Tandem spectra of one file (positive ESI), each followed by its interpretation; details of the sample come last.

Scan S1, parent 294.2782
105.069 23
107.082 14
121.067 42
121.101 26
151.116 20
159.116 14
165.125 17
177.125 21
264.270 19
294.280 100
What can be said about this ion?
Best ion formula, uncertain: C19H36NO+. RT 340 s.

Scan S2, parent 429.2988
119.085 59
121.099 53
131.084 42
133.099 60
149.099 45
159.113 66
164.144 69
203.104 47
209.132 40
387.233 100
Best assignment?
Best ion formula, uncertain: C27H41O4+. RT 310 s.

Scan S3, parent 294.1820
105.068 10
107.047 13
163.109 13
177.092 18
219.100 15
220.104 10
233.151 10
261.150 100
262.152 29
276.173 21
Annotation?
No confident formula. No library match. RT 308 s.

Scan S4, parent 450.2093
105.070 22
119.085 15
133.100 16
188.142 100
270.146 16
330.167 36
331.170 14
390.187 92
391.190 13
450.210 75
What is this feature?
Mass differences fit C2H4O2 to 390.187, C6H12O6 to 270.146. By mass alone: 119.085 C9H11+, 105.070 C8H9+. No confident formula. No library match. RT 303 s.

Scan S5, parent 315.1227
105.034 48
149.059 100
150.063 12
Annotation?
Likely Diethylene glycol dibenzoate, O=C(OCCOCCOC(=O)c1ccccc1)c1ccccc1 (C18H18O5, [M+H]+). RT 336 s.
Fragment ions: 105.034 C7H5O+ benzoyl; 149.059 C9H9O2+ (*CCOC(=O)c1ccccc1)
Structure candidates for C18H18O5 [M+H]+, most likely first: Diethylene glycol dibenzoate, O=C(OCCOCCOC(=O)c1ccccc1)c1ccccc1 (84%); something else (16%)

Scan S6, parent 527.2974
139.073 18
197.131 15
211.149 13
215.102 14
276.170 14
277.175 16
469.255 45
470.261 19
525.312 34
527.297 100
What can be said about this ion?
Best ion formula, uncertain: C29H44NaO7+. RT 286 s.

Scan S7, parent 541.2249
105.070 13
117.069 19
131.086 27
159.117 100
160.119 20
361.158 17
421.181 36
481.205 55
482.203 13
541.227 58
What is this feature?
Best ion formula, uncertain: C24H38NaO12+. This scan alone may not settle the call. RT 300 s.
Fragment ions: 105.070 C8H9+; 117.069 C9H9+; 131.086 C10H11+; 159.117 C12H15+; 421.181 C20H30NaO8+; 481.205 C22H34NaO10+; 541.227 precursor

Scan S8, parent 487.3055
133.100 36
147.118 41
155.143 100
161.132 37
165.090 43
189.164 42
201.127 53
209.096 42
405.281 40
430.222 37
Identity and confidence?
Best ion formula, uncertain: C29H43O6+. This scan alone may not settle the call. RT 307 s.
Fragment ions: 133.100 C10H13+; 155.143 C10H19O+; 161.132 C12H17+; 165.090 C10H13O2+; 189.164 C14H21+; 201.127 C14H17O+; 209.096 C15H13O+

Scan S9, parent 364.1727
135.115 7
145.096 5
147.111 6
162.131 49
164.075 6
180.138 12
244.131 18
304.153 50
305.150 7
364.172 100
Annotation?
Best ion formula, uncertain: C17H27NNaO6+. This scan alone may not settle the call. RT 286 s.
Fragment ions: 180.138 C11H18NO+; 244.131 C13H19NNaO2+; 364.172 precursor

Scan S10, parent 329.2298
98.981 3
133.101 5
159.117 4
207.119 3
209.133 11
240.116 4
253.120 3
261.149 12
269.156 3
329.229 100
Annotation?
By mass alone: 159.117 C12H15+, 133.101 C10H13+. No confident formula. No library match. RT 307 s.

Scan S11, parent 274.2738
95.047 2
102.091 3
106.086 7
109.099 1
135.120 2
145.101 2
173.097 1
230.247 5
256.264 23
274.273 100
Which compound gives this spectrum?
Ion formula C16H36NO2+; adduct and structure open. RT 296 s.
Fragment ions: 102.091 C5H12NO+; 106.086 C4H12NO2+; 230.247 C14H32NO+; 256.264 C16H34NO+; 274.273 precursor
Structure candidates, most likely first: Palmitic acid, CCCCCCCCCCCCCCCC(=O)O as [M+NH4]+ (25%); Lauryldiethanolamine, CCCCCCCCCCCCN(CCO)CCO as [M+H]+ (6%); something else (69%)

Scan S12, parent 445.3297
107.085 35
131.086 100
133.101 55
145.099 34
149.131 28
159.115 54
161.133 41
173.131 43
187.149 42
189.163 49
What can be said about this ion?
Best ion formula, uncertain: C28H45O4+. This scan alone may not settle the call. RT 292 s.

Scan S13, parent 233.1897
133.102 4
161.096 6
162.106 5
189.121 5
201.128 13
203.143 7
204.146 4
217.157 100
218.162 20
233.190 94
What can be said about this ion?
Ion formula C16H25O+; adduct and structure open. This scan alone may not settle the call. RT 338 s.
Fragment ions: 133.102 C10H13+; 161.096 C11H13O+; 203.143 C14H19O+; 217.157 C15H21O+; 233.190 precursor

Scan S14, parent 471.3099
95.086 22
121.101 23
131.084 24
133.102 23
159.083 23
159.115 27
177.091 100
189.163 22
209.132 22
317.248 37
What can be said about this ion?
Best ion formula, uncertain: C29H43O5+. RT 287 s.
Fragment ions: 95.086 C7H11+; 121.101 C9H13+; 177.091 C11H13O2+; 189.163 C14H21+; 209.132 C16H17+; 317.248 C21H33O2+

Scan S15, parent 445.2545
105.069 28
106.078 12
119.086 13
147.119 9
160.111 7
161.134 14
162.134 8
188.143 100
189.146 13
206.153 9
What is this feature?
By mass alone: 160.111 C11H14N+, 105.069 C8H9+. No confident formula. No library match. RT 302 s.

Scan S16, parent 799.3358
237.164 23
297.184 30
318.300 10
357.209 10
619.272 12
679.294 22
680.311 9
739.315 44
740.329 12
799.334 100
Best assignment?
Mass differences fit C2H4O2 to 739.315, C6H12O6 to 619.272. No confident formula. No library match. RT 333 s.

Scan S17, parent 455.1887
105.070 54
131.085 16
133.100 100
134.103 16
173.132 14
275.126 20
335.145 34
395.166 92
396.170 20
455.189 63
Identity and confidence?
C20H32NaO10+; most likely C20H32O10 as [M+Na]+. No structure assigned. RT 286 s.
Fragment ions: 105.070 C8H9+; 131.085 C10H11+; 133.100 C10H13+; 173.132 C13H17+; 275.126 C14H20NaO4+; 335.145 C16H24NaO6+; 395.166 C18H28NaO8+; 455.189 precursor

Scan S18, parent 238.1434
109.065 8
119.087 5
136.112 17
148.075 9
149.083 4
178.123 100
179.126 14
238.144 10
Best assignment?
C13H20NO3+; most likely C13H19NO3 as [M+H]+. No structure assigned. RT 278 s.
Fragment ions: 109.065 C7H9O+; 136.112 C9H14N+; 148.075 C9H10NO+; 178.123 C11H16NO+; 238.144 precursor

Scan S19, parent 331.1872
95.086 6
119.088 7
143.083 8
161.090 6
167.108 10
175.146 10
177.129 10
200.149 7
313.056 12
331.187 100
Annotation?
Best ion formula, uncertain: C18H28NaO4+. This scan alone may not settle the call. RT 326 s.

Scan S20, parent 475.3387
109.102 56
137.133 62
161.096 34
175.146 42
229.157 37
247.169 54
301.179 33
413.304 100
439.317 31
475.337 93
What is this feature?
Mass differences fit 2 H2O to 439.317. By mass alone: 109.102 C8H13+. No confident formula. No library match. RT 282 s.

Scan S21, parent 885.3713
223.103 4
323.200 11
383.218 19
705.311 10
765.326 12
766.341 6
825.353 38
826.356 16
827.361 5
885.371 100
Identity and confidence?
Best ion formula, uncertain: C40H62NaO20+. RT 344 s.
Fragment ions: 323.200 C22H27O2+; 383.218 C22H32NaO4+; 705.311 C34H50NaO14+; 765.326 C36H54NaO16+; 885.371 precursor

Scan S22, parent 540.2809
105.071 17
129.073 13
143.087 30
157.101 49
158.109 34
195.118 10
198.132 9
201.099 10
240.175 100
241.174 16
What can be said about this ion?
Best ion formula, uncertain: C27H42NO10+. This scan alone may not settle the call. RT 325 s.
Fragment ions: 105.071 C8H9+; 157.101 C12H13+; 158.109 C12H14+•; 195.118 C15H15+; 240.175 C17H22N+

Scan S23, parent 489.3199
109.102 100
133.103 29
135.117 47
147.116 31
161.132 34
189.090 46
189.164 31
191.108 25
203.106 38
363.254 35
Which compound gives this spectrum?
C29H45O6+; most likely C29H44O6 as [M+H]+. No structure assigned. RT 303 s.
Fragment ions: 109.102 C8H13+; 135.117 C10H15+; 147.116 C11H15+; 161.132 C12H17+; 189.090 C12H13O2+; 189.164 C14H21+; 203.106 C13H15O2+; 363.254 C22H35O4+
Structure candidates for C29H44O6 [M+H]+, most likely first: CC1(C)CCC2(C(=O)O)CCC3=C(CCC4C3(C)CCC3C4(C)CC(O)C(O)C3(C)C(=O)O)C2C1 (10%); antcin K, C=C(CCC(C)C1CCC2C3=C(C(=O)CC21C)C1(C)CCC(O)C(C)(O)C1CC3O)C(C)C(=O)O (6%); something else (84%)

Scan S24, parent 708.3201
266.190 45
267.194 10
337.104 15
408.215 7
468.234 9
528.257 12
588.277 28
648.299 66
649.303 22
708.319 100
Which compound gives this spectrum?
Mass differences fit C2H4O2 to 648.299, C6H12O6 to 528.257. No confident formula. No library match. RT 335 s.

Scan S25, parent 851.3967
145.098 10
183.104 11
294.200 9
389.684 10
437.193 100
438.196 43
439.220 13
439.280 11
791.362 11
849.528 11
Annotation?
[2M+Na]+ of C24H30O6; probably Eplerenone, COC(=O)C1CC2=CC(=O)CCC2(C)C23OC2CC2(C)C(CCC24CCC(=O)O4)C13 or a near isomer. Another ion of the same compound would help confirm this. RT 324 s.
Fragment ions: 439.280 C26H40NaO4+

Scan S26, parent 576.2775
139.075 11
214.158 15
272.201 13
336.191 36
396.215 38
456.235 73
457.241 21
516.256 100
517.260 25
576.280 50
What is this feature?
Best ion formula, uncertain: C29H39N5NaO6+. This scan alone may not settle the call. RT 320 s.
Fragment ions: 139.075 C8H11O2+; 214.158 C15H20N+; 272.201 C18H26NO+; 396.215 C23H27N5Na+; 516.256 C27H35N5NaO4+; 576.280 precursor

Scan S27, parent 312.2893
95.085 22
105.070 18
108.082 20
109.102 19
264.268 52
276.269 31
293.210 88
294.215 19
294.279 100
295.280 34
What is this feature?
Tentatively the lipid SPB 19:2;O2 (C19H37NO2, [M+H]+). RT 339 s.
Fragment ions: 95.085 C7H11+; 105.070 C8H9+; 109.102 C8H13+; 264.268 C18H34N+; 276.269 C19H34N+; 294.279 C19H36NO+

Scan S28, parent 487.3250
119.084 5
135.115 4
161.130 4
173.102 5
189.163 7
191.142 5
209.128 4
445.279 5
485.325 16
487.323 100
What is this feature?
Mass differences fit C3H6 to 445.279. No confident formula. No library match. RT 333 s.

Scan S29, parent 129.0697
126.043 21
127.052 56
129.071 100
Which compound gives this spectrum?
Ion formula C10H9+; adduct and structure open. This scan alone may not settle the call. RT 292 s.

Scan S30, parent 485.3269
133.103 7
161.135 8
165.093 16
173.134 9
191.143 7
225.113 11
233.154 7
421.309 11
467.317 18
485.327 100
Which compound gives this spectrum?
Best ion formula, uncertain: C30H45O5+. RT 327 s.

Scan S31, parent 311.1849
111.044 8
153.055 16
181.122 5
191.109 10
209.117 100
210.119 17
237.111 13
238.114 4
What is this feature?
C17H27O5+; most likely C17H26O5 as [M+H]+. No structure assigned. RT 304 s.
Fragment ions: 111.044 C6H7O2+; 153.055 C8H9O3+; 181.122 C11H17O2+; 209.117 C12H17O3+; 237.111 C13H17O4+

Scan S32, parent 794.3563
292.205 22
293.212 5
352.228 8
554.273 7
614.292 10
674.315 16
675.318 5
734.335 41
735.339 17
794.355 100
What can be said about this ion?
Mass differences fit C2H4O2 to 734.335, C6H12O6 to 614.292. No confident formula. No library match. RT 343 s.

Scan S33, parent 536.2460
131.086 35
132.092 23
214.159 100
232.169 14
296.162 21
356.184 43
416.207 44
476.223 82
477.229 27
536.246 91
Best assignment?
Mass differences fit C6H12O6 to 356.184. By mass alone: 131.086 C10H11+. No confident formula. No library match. RT 316 s.

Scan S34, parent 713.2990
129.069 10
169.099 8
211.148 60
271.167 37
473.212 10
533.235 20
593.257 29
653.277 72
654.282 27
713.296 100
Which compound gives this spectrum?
Best ion formula, uncertain: C32H50NaO16+. This scan alone may not settle the call. RT 324 s.
Fragment ions: 129.069 C10H9+; 211.148 C16H19+; 271.167 C16H24NaO2+; 473.212 C24H34NaO8+; 533.235 C26H38NaO10+; 653.277 C30H46NaO14+; 713.296 precursor

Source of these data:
Sample origin: Atta texana
Instrument: maXis
Extract: dichloromethane-methanol (2:1)
Method: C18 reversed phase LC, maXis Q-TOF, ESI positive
Setting: fungus garden layer B
Material: fungus garden
Project: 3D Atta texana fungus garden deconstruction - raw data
Tags: Atta texana, Fungus-growing Atta texana
Accession: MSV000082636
